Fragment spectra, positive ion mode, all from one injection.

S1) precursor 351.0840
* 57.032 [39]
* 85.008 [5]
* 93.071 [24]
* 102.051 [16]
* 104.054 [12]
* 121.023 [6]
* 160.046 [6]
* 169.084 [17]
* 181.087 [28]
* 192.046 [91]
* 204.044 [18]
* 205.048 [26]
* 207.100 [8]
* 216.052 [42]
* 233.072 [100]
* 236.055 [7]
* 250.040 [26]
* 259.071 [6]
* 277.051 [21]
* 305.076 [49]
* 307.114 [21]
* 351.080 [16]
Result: Neutral losses: CH2O2 to 305.076. Low-mass fragments fit 93.071 C7H9+, 57.032 C3H5O+. Ranked ion formulas (unconfirmed): C12H19N2O8S+ (score 0.17, explains 97%). RT 17.5 min.

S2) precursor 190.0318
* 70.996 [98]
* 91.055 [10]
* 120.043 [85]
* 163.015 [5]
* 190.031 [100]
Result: [M+H-H2O]+ of C10H9NO2S, probably Aeruginol, OCc1csc(-c2ccccc2O)n1. (p = 0.78). RT 17.5 min.
Chance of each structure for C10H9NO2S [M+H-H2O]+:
  78% Aeruginol, OCc1csc(-c2ccccc2O)n1
  22% none of these
Annotated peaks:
  70.996 = C3H3S+
  91.055 = C7H7+ (loss of C3HNOS)
  120.043 = C7H6NO+ (loss of C3H2S)
  190.031 = precursor

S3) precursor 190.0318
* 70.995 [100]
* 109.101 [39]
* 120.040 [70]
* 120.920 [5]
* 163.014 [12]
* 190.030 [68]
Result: Tentative composition C10H8NOS+. A better scan would help confirm this. RT 17.7 min.

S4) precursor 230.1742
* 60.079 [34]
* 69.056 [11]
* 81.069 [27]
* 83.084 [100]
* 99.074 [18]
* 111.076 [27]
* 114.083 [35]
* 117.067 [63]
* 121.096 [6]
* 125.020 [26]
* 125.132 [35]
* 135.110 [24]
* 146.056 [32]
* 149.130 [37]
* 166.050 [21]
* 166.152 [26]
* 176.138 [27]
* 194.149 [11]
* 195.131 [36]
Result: Tentative composition C12H24NO3+. Some main peaks are unassigned, so the spectrum may be mixed. RT 18.0 min.

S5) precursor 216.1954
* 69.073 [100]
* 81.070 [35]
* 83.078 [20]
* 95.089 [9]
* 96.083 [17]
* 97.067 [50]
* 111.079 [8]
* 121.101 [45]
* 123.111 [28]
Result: C12H26NO2+; most likely C12H25NO2 as [M+H]+. No structure assigned. Some main peaks are unassigned, so the spectrum may be mixed. RT 18.0 min.

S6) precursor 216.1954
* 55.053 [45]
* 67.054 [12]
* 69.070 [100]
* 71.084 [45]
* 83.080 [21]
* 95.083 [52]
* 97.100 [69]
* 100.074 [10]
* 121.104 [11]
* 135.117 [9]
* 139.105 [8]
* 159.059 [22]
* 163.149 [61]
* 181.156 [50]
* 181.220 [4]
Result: C12H26NO2+; most likely C12H25NO2 as [M+H]+. No structure assigned. (p = 0.87). RT 18.0 min.
Chance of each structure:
  13% gamma-Dodecalactone, CCCCCCCCC1CCC(=O)O1 as [M+NH4]+
  4% 12-Aminododecanoic acid, NCCCCCCCCCCCC(=O)O as [M+H]+
  83% none of these
Annotated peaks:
  55.053 = C4H7+
  67.054 = C5H7+
  69.070 = C5H9+
  71.084 = C5H11+
  97.100 = C7H13+
  100.074 = C5H10NO+
  135.117 = C10H15+ (loss of C2H11NO2)
  163.149 = C12H19+ (loss of 2 H2O + NH3)

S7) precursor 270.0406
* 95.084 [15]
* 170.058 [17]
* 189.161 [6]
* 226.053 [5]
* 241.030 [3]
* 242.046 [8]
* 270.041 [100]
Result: Neutral losses: CO to 242.046. Ranked ion formulas (unconfirmed): C11H12NO5S+ (score 0.20, explains 77%). RT 18.1 min.

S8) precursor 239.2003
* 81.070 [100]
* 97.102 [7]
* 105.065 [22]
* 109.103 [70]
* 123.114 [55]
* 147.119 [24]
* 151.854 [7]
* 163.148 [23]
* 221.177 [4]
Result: Tentative composition C15H27O2+. Some main peaks are unassigned, so the spectrum may be mixed. RT 18.1 min.

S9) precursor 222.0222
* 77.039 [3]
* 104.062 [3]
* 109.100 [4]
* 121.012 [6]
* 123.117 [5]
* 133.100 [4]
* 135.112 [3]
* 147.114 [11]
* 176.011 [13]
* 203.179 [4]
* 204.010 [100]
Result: Neutral losses: H2O to 204.010. Ranked ion formulas (unconfirmed): C10H8NO3S+ (score 0.19, explains 33%). RT 18.2 min.

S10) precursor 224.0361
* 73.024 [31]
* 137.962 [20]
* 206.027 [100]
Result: Tentative composition C10H10NO3S+. This ion alone may not settle the call. (p = 0.57). RT 18.5 min.
Annotated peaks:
  206.027 = C10H8NO2S+ (loss of H2O)

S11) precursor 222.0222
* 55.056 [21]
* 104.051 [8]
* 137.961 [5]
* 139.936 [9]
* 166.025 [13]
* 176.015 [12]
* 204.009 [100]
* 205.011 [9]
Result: Neutral losses: CH2O2 to 176.015. Ranked ion formulas (unconfirmed): C10H8NO3S+ (score 0.81, explains 62%). Top candidate: [M+H]+ of C10H7NO3S. If C10H8NO3S+: peaks explained: 204.009 C10H6NO2S+, 176.015 C9H6NOS+, 104.051 C7H6N+. RT 18.6 min.

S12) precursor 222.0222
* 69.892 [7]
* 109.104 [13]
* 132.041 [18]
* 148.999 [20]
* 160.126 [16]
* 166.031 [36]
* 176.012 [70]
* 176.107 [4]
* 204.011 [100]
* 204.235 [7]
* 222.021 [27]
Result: Tentative composition C10H8NO3S+. A better scan would help confirm this. RT 18.7 min.

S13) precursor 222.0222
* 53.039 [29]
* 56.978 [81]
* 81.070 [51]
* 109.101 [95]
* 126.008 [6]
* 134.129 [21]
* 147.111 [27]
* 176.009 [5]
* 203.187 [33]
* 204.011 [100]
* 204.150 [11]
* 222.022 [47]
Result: Tentative composition C10H8NO3S+. A better scan would help confirm this. RT 18.9 min.

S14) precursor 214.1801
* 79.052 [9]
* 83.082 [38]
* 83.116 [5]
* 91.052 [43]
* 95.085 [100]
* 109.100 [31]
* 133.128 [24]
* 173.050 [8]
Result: Tentative composition C12H24NO2+. (p = 0.86). RT 18.9 min.
Chance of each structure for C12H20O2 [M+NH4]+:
  20% Dodec-2-en-1,5-olide, CCCCCCCC1CC=CC(=O)O1
  80% none of these
Annotated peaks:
  91.052 = C7H7+
  95.085 = C7H11+
  109.100 = C8H13+

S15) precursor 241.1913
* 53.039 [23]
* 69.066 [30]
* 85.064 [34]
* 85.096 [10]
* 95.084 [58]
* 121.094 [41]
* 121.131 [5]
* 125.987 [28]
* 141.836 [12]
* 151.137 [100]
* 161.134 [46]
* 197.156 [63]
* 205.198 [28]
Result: Tentative composition C13H25N2O2+. A better scan would help confirm this. (p = 0.76). RT 19.0 min.
Annotated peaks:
  53.039 = C4H5+
  85.064 = C5H9O+
  95.084 = C7H11+
  161.134 = C12H17+ (loss of CH8N2O2)
  197.156 = C12H21O2+ (loss of CH4N2)

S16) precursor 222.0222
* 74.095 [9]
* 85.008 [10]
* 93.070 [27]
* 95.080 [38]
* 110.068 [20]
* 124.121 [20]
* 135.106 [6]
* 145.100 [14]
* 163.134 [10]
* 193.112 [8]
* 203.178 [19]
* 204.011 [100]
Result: Neutral losses: H2O to 204.011. RT 19.1 min.

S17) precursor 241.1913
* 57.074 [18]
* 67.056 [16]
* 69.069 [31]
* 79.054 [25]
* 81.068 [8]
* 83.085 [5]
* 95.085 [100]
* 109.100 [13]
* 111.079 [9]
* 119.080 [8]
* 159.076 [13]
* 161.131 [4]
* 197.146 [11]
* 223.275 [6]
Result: Tentative composition C13H25N2O2+. (p = 0.78). RT 19.3 min.
Annotated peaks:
  67.056 = C5H7+
  69.069 = C5H9+
  79.054 = C6H7+
  81.068 = C6H9+
  83.085 = C6H11+
  95.085 = C7H11+
  109.100 = C8H13+
  111.079 = C7H11O+
  119.080 = C4H11N2O2+

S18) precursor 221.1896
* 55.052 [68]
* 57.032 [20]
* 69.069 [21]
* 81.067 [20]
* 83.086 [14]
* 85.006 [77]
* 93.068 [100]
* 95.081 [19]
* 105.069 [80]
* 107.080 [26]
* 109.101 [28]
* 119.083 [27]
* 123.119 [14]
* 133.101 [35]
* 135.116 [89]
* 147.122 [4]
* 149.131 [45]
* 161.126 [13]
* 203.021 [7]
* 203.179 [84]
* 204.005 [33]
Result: The ion is C15H25O+. (p = 1.00). RT 19.4 min.
Annotated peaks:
  55.052 = C4H7+
  57.032 = C3H5O+
  69.069 = C5H9+
  83.086 = C6H11+
  105.069 = C8H9+
  109.101 = C8H13+
  119.083 = C9H11+
  133.101 = C10H13+ (loss of C5H12O)
  135.116 = C10H15+ (loss of C5H10O)
  149.131 = C11H17+ (loss of C4H8O)
  203.179 = C15H23+ (loss of H2O)

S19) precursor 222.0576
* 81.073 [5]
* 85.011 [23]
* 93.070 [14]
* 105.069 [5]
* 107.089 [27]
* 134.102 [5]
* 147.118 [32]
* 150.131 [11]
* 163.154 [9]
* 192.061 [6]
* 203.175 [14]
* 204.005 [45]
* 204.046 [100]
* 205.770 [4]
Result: C11H12NO2S+; most likely C11H11NO2S as [M+H]+. No structure assigned. A better scan would help confirm this. (p = 0.77). RT 19.5 min.
Annotated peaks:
  85.011 = C4H5S+
  93.070 = C7H9+
  105.069 = C8H9+
  204.046 = C11H10NOS+ (loss of H2O)

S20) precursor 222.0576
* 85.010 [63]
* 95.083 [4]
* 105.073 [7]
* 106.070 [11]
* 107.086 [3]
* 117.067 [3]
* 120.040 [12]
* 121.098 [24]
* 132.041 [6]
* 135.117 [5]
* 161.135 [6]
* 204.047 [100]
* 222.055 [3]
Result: Neutral losses: H2O to 204.047. Ranked ion formulas (unconfirmed): C11H12NO2S+ (score 0.60, explains 47%). Top candidate: [M+H]+ of C11H11NO2S. If C11H12NO2S+: fragments: 204.047 C11H10NOS+, 85.010 C4H5S+. RT 19.5 min.

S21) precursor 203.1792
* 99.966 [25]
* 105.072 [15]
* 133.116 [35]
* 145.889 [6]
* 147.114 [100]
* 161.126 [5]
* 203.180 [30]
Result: The ion is C15H23+. A better scan would help confirm this. Some main peaks are unassigned, so the spectrum may be mixed. RT 19.6 min.

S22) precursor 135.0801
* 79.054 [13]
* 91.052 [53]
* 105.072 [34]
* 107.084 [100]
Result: C9H11O+; most likely C9H10O as [M+H]+. No structure assigned. Class: Benzene and substituted derivatives. A better scan would help confirm this. (p = 0.82). RT 19.7 min.
Chance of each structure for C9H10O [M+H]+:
  13% 3,4-Dimethylbenzaldehyde, Cc1ccc(C=O)cc1C
  7% 2,4-Dimethylbenzaldehyde, Cc1ccc(C=O)c(C)c1
  4% 3,5-Dimethylbenzaldehyde, Cc1cc(C)cc(C=O)c1
  76% none of these
Annotated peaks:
  79.054 = C6H7+ (loss of C3H4O)
  107.084 = C8H11+ (loss of CO)

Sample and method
Organism: Streptomyces sp.
Acquired on: 6530A Q-TOF LC/MS
Latitude and longitude as deposited: 18.06 N, 89.48 W
Title: Mexican Actinobacterial Isolates
Keywords: Streptomyces, Nocardia, Natural products
MassIVE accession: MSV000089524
